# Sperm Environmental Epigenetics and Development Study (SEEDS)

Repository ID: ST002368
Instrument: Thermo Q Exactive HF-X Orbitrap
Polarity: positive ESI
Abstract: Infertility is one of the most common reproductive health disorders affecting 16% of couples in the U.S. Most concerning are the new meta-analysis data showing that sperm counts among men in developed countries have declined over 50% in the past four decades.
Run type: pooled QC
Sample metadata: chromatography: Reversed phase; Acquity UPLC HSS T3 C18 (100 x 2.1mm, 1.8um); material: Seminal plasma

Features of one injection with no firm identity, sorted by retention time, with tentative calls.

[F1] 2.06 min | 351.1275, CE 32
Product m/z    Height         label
84.0445        999            C4H6NO+
84.0807        148            C5H10N+
88.0391        114            C3H6NO2+
101.0712       131            C4H9N2O+
110.0716       538            C5H8N3+
129.0658       122            C5H9N2O2+
129.1022       120            C6H13N2O+
181.0613       229            C8H9N2O3+
199.0717       93             C8H11N2O4+
227.0654       113
269.8111       112
340.1876       112
345.1623       112
351.1302       144            C13H20N4NaO6+ (precursor)
Call: Best ion formula, uncertain: C13H20N4NaO6+. A better scan would help confirm this. Estimated probability 0.78. The spectrum may be mixed.

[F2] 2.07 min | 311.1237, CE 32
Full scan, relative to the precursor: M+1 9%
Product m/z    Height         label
84.0446        53             C4H6NO+
119.0488       58             C8H7O+
130.0504       58             C5H8NO3+
136.0758       999            C8H10NO+
137.0795       54
147.0768       45             C5H11N2O3+
148.0594       70
311.1258       124            C14H19N2O6+ (precursor)
Call: Likely tyrosylglutamic acid, NC(Cc1ccc(O)cc1)C(=O)NC(CCC(=O)O)C(=O)O or a close isomer (C14H18N2O6, [M+H]+). Likely class: Carboxylic acids and derivatives. Estimated probability 0.75.
Chance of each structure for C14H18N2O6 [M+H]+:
  tyrosylglutamic acid, NC(Cc1ccc(O)cc1)C(=O)NC(CCC(=O)O)C(=O)O 75%
  other 25%

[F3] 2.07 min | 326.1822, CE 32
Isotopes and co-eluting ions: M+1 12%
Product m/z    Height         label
86.0966        50             C5H12N+
110.0714       999            C5H8N3+
123.0447       46             C7H7O2+
136.0765       46             C8H10NO+
138.0668       75             C6H8N3O+
165.0549       72             C9H9O3+
178.1336       141            C10H16N3+
223.1555       407            C11H19N4O+
251.1503       442            C12H19N4O2+ (C2H5NO2 lost)
280.1188       84
308.1077       63
Call: [M+H]+ of C14H23N5O4; a weak lead is CC(C)CC(NC(=O)C(N)Cc1cnc[nH]1)C(=O)NCC(=O)O or something close to it. Likely class: Polypeptides. Estimated probability 0.52.
Chance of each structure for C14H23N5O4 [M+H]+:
  CC(C)CC(NC(=O)C(N)Cc1cnc[nH]1)C(=O)NCC(=O)O 17%
  CCC(C)C(NC(=O)C(N)Cc1cnc[nH]1)C(=O)NCC(=O)O 5%
  other 78%

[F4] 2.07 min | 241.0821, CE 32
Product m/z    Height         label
58.0653        153            C3H8N+
84.0445        999            C4H6NO+
84.0811        123            C5H10N+
128.1069       163
130.0501       549            C5H8NO3+
136.9312       68
154.9428       79
183.9118       58
196.0966       236
Call: Ion formula C10H13N2O5+; adduct and structure open. Likely class: Carboxylic acids and derivatives. A better scan would help confirm this. Estimated probability 0.97. The spectrum may be mixed.
Chance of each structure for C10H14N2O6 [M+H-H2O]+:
  PyroGlu-Glu, O=C(O)CCC(NC(=O)C1CCC(=O)N1)C(=O)O 19%
  O=C(O)CCC1N=C(O)C(CCC(=O)O)N=C1O 4%
  NC(CCC(=O)O)C(=O)N1C(=O)CCC1C(=O)O (in silico) 3%
  other 74%

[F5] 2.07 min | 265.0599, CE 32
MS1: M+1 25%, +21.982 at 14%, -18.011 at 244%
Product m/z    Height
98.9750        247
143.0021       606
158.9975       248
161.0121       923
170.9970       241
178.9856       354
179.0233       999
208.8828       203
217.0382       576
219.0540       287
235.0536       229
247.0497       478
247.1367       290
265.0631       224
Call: Losses from the precursor: H2O to 247.0497, CH2O2 to 219.0540. No formula scored well. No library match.

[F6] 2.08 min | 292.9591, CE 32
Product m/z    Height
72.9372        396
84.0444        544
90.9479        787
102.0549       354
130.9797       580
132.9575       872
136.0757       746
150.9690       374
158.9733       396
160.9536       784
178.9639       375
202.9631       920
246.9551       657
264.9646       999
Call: Reads as inorganic or metal-containing ion. Estimated probability 0.80. The spectrum may be mixed.

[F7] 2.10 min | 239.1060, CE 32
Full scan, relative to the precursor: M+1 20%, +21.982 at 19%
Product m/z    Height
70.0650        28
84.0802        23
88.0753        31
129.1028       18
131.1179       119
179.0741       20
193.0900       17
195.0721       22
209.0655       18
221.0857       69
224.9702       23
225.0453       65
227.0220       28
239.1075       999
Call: Tentatively 4-(2-Hydroxyethyl)-1-piperazineethanesulfonic acid, O=S(=O)(O)CCN1CCN(CCO)CC1 (C8H18N2O4S, [M+H]+).

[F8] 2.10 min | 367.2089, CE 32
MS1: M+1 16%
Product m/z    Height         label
70.0652        684            C4H8N+
72.0806        63             C4H10N+
84.0445        50             C4H6NO+
87.0547        45             C3H7N2O+
88.0390        46             C3H6NO2+
110.0717       42             C5H8N3+
112.0869       520            C5H10N3+
114.1015       44
115.0865       384            C5H11N2O+
183.1129       98             C9H15N2O2+
211.1097       44
323.1030       117
339.2141       286            C15H27N6O3+ (CO lost)
367.2093       999            C16H27N6O4+ (precursor)
Call: Best ion formula, uncertain: C16H27N6O4+. Estimated probability 0.79.

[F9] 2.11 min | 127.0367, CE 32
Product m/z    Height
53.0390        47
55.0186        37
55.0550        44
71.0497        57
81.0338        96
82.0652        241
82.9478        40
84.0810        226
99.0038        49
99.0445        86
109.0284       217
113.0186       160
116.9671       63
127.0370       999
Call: By mass alone: 71.0497 C4H7O+. No formula scored well. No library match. The spectrum may be mixed.

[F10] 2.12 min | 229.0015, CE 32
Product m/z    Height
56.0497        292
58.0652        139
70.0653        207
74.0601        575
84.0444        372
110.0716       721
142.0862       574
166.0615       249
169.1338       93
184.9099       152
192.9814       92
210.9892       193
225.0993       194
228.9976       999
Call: No formula scored well. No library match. The spectrum may be mixed.

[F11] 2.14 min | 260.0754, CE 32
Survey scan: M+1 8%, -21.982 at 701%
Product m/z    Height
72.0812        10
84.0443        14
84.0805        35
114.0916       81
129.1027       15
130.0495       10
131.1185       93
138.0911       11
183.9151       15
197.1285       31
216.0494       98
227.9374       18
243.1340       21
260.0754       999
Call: Ion formula C9H11N5NaO3+; adduct and structure open. Another ion of the same compound would help confirm this.

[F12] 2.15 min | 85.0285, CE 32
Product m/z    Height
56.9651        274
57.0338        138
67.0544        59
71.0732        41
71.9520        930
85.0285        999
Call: Best ion formula, uncertain: C4H5O2+. Another ion of the same compound would help confirm this. The spectrum may be mixed.

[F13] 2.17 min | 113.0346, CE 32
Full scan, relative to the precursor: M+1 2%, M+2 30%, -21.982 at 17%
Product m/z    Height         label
57.0341        12             C3H5O+ (CN2O lost)
67.0183        18
67.0542        9
68.0496        16
70.0289        225            C3H4NO+ (HNCO lost)
85.0284        10
86.0602        10
95.0135        28
95.0246        24             C4H3N2O+ (H2O lost)
96.0080        149            C4H2NO2+ (NH3 lost)
99.0033        21
113.0360       999            C4H5N2O2+ (precursor)
Call: Likely Uracil, O=c1cc[nH]c(=O)[nH]1 or a close isomer (C4H4N2O2, [M+H]+). Likely class: Diazines. Estimated probability 0.79.
Chance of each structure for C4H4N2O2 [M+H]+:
  Uracil, O=c1cc[nH]c(=O)[nH]1 42%
  other 58%

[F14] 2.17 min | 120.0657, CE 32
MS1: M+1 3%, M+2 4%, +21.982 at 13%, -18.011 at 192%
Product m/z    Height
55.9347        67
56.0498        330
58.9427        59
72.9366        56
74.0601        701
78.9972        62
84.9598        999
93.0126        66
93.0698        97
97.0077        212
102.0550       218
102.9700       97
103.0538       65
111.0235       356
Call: Tentatively threonine, CC(O)C(N)C(=O)O (C4H9NO3, [M+H]+).

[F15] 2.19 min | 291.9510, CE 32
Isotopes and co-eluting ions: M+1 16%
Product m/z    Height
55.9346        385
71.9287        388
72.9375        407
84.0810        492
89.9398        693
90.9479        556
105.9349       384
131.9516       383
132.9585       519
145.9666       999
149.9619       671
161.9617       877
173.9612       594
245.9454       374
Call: Reads as inorganic or metal-containing ion. Estimated probability 0.80.
